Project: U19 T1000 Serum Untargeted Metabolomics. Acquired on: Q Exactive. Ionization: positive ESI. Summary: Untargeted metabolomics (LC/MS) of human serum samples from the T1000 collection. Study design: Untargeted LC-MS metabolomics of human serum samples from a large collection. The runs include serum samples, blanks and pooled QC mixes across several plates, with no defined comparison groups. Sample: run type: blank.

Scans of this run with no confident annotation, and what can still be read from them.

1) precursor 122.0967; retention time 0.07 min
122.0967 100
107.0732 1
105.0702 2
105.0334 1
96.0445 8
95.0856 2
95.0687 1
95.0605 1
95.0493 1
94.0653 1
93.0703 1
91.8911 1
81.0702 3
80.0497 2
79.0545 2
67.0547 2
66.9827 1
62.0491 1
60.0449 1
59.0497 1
Composition C8H12N+; not identified further. Confidence 0.95.
Assigned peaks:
- 122.0967: C8H12N+ precursor
- 107.0732: C7H9N+•
- 105.0702: C8H9+ (loss of NH3)
- 95.0856: C7H11+ (loss of HCN)
- 94.0653: C6H8N+ (loss of C2H4)
- 93.0703: C7H9+ (loss of CH3N)
- 81.0702: C6H9+ (loss of C2H3N)
- 80.0497: C5H6N+ (loss of C3H6)
- 79.0545: C6H7+ (loss of C2H5N)
- 67.0547: C5H7+ (loss of C3H5N)

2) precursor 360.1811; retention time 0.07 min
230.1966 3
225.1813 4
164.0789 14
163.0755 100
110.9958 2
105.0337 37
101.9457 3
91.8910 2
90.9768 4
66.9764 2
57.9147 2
[M+NH4]+ of C20H22O5; best candidate, uncertain: Di(propylene glycol) dibenzoate, CC(COCC(C)OC(=O)c1ccccc1)OC(=O)c1ccccc1. Class: Benzene and substituted derivatives. Confidence 0.54.
Assigned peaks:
- 163.0755: C10H11O2+
- 105.0337: C7H5O+
Structure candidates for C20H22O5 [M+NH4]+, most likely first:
- Di(propylene glycol) dibenzoate, CC(COCC(C)OC(=O)c1ccccc1)OC(=O)c1ccccc1 54%
- 2-(2-benzoyloxypropoxy)propyl benzoate, CC(COC(=O)c1ccccc1)OCC(C)OC(=O)c1ccccc1 14%
- 2-(1-benzoyloxypropan-2-yloxy)propyl benzoate, CC(COC(=O)c1ccccc1)OC(C)COC(=O)c1ccccc1 6%
- 3-(3-benzoyloxypropoxy)propyl benzoate, O=C(OCCCOCCCOC(=O)c1ccccc1)c1ccccc1 4%
- none of these 22%

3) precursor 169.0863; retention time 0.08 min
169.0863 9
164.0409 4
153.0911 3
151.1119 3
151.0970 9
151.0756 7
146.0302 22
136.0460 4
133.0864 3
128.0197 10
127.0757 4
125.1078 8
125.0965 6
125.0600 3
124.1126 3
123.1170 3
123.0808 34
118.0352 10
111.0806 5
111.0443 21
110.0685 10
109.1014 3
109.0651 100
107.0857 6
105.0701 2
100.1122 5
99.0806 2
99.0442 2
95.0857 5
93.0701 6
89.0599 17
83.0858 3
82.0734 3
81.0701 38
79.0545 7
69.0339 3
Ion C9H13O3+, likely [M+H]+ of C9H12O3; structure open. Confidence 0.80.
Assigned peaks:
- 169.0863: C9H13O3+ precursor
- 151.0756: C9H11O2+ (loss of H2O)
- 125.0965: C8H13O+ (loss of CO2)
- 111.0806: C7H11O+ (loss of C2H2O2)
- 111.0443: C6H7O2+ (loss of C3H6O)
- 109.0651: C7H9O+ (loss of C2H4O2)
- 107.0857: C8H11+ (loss of CH2O3)
- 95.0857: C7H11+ (loss of C2H2O3)
- 93.0701: C7H9+ (loss of C2H4O3)
- 89.0599: C4H9O2+ (loss of C5H4O)
- 81.0701: C6H9+ (loss of C3H4O3)
- 79.0545: C6H7+ (loss of C3H6O3)
Structure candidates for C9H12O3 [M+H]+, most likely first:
- 3-methyl-2-(3-oxobutyl)-2H-furan-5-one, CC(=O)CCC1OC(=O)C=C1C 8%
- 3,5-dimethyl-5-(2-oxopropyl)furan-2-one, CC(=O)CC1(C)C=C(C)C(=O)O1 5%
- CC(=O)CCC1=C(C)COC1=O (in silico) 4%
- none of these 83%

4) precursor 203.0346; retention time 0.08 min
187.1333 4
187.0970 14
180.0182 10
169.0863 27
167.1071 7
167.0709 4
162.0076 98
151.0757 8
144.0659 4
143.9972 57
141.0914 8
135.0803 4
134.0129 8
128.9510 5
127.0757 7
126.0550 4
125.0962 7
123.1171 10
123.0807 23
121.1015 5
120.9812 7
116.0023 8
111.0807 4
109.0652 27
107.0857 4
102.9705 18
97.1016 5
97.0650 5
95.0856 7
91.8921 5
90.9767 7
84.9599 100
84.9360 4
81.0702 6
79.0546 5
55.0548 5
Reads as calcium adduct ion (CaC5H11N2O4+). Confidence 0.59.

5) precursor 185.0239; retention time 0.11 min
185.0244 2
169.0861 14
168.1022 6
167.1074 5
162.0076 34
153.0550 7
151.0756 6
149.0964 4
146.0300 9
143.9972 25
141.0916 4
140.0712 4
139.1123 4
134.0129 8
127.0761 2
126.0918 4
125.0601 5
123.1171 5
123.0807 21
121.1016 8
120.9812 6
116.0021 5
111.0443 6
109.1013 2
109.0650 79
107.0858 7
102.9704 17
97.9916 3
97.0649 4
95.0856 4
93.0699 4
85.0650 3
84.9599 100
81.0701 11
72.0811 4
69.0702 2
Likely inorganic or metal-containing ion. This scan alone may not settle the call. Confidence 0.78.

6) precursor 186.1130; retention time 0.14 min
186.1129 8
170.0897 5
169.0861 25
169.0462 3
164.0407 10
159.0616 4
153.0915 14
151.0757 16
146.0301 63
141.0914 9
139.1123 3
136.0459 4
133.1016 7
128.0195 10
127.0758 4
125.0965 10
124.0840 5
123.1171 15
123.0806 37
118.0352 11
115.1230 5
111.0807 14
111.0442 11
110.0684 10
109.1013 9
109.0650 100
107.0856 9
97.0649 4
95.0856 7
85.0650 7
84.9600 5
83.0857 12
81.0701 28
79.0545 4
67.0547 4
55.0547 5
Ion C9H16NO3+, likely [M+NH4]+ of C9H12O3; structure open. Confidence 0.86.
Assigned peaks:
- 186.1129: C9H16NO3+ precursor
- 169.0861: C9H13O3+ (loss of NH3)
- 151.0757: C9H11O2+ (loss of H2O + NH3)
- 141.0914: C8H13O2+ (loss of CH3NO)
- 127.0758: C7H11O2+ (loss of C2H5NO)
- 125.0965: C8H13O+ (loss of CH3NO2)
- 111.0807: C7H11O+ (loss of C2H5NO2)
- 111.0442: C6H7O2+ (loss of C3H9NO)
- 109.1013: C8H13+ (loss of CH3NO3)
- 109.0650: C7H9O+ (loss of C2H7NO2)
- 107.0856: C8H11+ (loss of CH5NO3)
- 95.0856: C7H11+ (loss of C2H5NO3)
- 85.0650: C5H9O+
- 83.0857: C6H11+
- 81.0701: C6H9+
- 79.0545: C6H7+
- 67.0547: C5H7+
- 55.0547: C4H7+

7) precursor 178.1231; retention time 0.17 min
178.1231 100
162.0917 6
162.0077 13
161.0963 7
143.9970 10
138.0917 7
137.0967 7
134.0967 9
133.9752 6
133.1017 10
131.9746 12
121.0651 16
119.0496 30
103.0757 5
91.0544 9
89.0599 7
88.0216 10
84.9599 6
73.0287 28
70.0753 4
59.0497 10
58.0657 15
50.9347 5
Ion C11H16NO+, likely [M+H]+ of C11H15NO; structure open. Confidence 0.82.
Assigned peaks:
- 178.1231: C11H16NO+ precursor
- 162.0917: C10H12NO+ (loss of CH4)
- 161.0963: C11H13O+ (loss of NH3)
- 138.0917: C8H12NO+ (loss of C3H4)
- 137.0967: C9H13O+ (loss of C2H3N)
- 134.0967: C9H12N+ (loss of C2H4O)
- 133.1017: C10H13+ (loss of CH3NO)
- 121.0651: C8H9O+ (loss of C3H7N)
- 119.0496: C8H7O+ (loss of C3H9N)
- 91.0544: C7H7+ (loss of C4H9NO)
- 59.0497: C3H7O+
- 58.0657: C3H8N+

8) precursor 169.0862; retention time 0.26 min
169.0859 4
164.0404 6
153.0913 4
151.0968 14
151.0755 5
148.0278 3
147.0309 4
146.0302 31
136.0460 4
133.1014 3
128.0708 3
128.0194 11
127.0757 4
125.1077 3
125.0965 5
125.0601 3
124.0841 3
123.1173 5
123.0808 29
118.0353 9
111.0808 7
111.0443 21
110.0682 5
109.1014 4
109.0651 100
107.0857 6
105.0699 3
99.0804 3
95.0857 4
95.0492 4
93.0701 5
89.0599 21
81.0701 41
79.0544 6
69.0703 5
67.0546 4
Ion C9H13O3+, likely [M+H]+ of C9H12O3; structure open. Confidence 0.85.
Assigned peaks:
- 169.0859: C9H13O3+ precursor
- 151.0755: C9H11O2+ (loss of H2O)
- 125.0965: C8H13O+ (loss of CO2)
- 111.0808: C7H11O+ (loss of C2H2O2)
- 111.0443: C6H7O2+ (loss of C3H6O)
- 109.0651: C7H9O+ (loss of C2H4O2)
- 107.0857: C8H11+ (loss of CH2O3)
- 95.0492: C6H7O+ (loss of C3H6O2)
- 93.0701: C7H9+ (loss of C2H4O3)
- 89.0599: C4H9O2+ (loss of C5H4O)
- 81.0701: C6H9+ (loss of C3H4O3)
- 79.0544: C6H7+ (loss of C3H6O3)
- 69.0703: C5H9+
- 67.0546: C5H7+
Structure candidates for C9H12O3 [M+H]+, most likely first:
- 3,5-dimethyl-5-(2-oxopropyl)furan-2-one, CC(=O)CC1(C)C=C(C)C(=O)O1 19%
- 3-methyl-2-(3-oxobutyl)-2H-furan-5-one, CC(=O)CCC1OC(=O)C=C1C 8%
- CC(=O)CCC1=C(C)COC1=O (in silico) 7%
- CC(=O)CC1OC(=O)C(C)=C1C (in silico) 3%
- none of these 63%

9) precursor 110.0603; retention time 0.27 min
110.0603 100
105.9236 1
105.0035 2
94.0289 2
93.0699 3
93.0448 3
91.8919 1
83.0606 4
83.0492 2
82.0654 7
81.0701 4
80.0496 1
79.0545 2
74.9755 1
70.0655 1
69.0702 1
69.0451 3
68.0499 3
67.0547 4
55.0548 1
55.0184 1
Composition C6H8NO+; not identified further.

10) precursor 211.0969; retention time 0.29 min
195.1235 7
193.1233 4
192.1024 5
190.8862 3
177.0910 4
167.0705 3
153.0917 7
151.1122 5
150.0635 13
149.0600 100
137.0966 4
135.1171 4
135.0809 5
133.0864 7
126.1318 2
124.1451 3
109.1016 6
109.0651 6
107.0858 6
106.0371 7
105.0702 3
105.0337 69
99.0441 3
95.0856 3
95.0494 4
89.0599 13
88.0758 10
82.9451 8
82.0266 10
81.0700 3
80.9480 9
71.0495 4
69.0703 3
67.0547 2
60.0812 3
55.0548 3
Likely 2-(2-Hydroxyethoxy)ethyl benzoate, O=C(OCCOCCO)c1ccccc1 (C11H14O4, [M+H]+). Confidence 0.71.
Assigned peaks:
- 153.0917: C9H13O2+ (loss of C2H2O2)
- 149.0600: C9H9O2+ (piece *CCOC(=O)c1ccccc1)
- 137.0966: C9H13O+ (loss of C2H2O3)
- 135.0809: C9H11O+ (loss of C2H4O3)
- 109.1016: C8H13+
- 109.0651: C7H9O+
- 107.0858: C8H11+
- 105.0337: C7H5O+ benzoyl
- 89.0599: C4H9O2+ (piece *CCOCCO)
- 71.0495: C4H7O+
Structure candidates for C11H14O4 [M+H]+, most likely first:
- 2-(2-Hydroxyethoxy)ethyl benzoate, O=C(OCCOCCO)c1ccccc1 71%
- none of these 29%

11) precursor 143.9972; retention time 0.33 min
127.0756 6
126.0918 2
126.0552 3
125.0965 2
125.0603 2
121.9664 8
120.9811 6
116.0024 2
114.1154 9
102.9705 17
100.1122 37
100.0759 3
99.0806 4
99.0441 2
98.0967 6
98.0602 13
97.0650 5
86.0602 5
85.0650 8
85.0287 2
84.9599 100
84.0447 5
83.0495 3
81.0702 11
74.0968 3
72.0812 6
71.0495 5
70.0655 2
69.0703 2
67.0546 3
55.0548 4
No confident match or formula.

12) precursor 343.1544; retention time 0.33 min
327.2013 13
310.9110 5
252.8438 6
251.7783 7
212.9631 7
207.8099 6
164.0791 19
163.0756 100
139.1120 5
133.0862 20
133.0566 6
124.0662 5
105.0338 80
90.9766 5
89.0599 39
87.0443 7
[M+H]+ of C20H22O5; best candidate, uncertain: Di(propylene glycol) dibenzoate, CC(COCC(C)OC(=O)c1ccccc1)OC(=O)c1ccccc1. Class: Benzene and substituted derivatives. Confidence 0.57.
Assigned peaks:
- 163.0756: C10H11O2+
- 139.1120: C9H15O+
- 105.0338: C7H5O+
- 87.0443: C4H7O2+
Structure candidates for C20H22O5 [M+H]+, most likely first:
- Di(propylene glycol) dibenzoate, CC(COCC(C)OC(=O)c1ccccc1)OC(=O)c1ccccc1 57%
- 2-(2-benzoyloxypropoxy)propyl benzoate, CC(COC(=O)c1ccccc1)OCC(C)OC(=O)c1ccccc1 11%
- 3-(3-benzoyloxypropoxy)propyl benzoate, O=C(OCCCOCCCOC(=O)c1ccccc1)c1ccccc1 10%
- 2-(1-benzoyloxypropan-2-yloxy)propyl benzoate, CC(COC(=O)c1ccccc1)OC(C)COC(=O)c1ccccc1 9%
- none of these 13%

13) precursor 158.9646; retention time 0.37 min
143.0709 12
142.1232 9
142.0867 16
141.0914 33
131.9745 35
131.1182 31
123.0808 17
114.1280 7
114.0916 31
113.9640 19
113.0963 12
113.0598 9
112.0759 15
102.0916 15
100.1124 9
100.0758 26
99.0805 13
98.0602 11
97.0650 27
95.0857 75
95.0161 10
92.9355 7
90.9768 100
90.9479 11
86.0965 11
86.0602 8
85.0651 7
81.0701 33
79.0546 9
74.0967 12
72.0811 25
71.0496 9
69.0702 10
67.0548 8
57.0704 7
Likely inorganic or metal-containing ion. This scan alone may not settle the call. Confidence 0.78.

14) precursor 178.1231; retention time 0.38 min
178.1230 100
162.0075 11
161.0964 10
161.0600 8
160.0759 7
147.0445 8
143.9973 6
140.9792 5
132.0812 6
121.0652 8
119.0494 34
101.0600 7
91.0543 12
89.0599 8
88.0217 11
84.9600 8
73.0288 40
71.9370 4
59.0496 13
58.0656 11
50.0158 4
Best ion formula, uncertain: C11H16NO+.

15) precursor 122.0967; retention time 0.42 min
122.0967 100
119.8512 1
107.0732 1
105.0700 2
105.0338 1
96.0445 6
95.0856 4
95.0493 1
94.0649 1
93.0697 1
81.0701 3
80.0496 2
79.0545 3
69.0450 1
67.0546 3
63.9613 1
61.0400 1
Composition C8H12N+; not identified further. Confidence 0.95.
Assigned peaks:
- 122.0967: C8H12N+ precursor
- 107.0732: C7H9N+•
- 105.0700: C8H9+ (loss of NH3)
- 95.0856: C7H11+ (loss of HCN)
- 94.0649: C6H8N+ (loss of C2H4)
- 93.0697: C7H9+ (loss of CH3N)
- 81.0701: C6H9+ (loss of C2H3N)
- 80.0496: C5H6N+ (loss of C3H6)
- 79.0545: C6H7+ (loss of C2H5N)
- 67.0546: C5H7+ (loss of C3H5N)
